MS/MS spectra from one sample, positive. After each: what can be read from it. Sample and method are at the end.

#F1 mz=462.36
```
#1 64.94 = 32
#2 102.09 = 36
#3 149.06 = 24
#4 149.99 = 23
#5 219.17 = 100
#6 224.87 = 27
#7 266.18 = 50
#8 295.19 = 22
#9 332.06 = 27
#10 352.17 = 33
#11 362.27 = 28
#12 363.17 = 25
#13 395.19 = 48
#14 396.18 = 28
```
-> Ion formula probably C28H48NO4+. A better scan would help confirm this. RT 284 s.

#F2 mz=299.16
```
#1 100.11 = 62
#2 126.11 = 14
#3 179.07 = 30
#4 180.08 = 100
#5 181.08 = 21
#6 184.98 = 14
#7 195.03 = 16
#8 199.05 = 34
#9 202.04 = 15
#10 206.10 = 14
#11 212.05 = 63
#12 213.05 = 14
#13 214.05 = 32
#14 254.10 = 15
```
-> Ion formula probably C18H23N2S+. Class: Benzothiazines. RT 222 s.

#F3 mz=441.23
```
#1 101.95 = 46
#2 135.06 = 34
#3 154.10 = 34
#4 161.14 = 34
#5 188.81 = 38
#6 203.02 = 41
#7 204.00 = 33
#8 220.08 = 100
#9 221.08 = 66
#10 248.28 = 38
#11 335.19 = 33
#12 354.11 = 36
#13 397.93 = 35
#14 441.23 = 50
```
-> Ion formula probably C24H33N4O2S+. A better scan would help confirm this. RT 255 s.

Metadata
Instrument: maXis
Extract: methanol
Dose: 10 µM
Run type: standard
Title: NIH Pharmacologically Active Library
MassIVE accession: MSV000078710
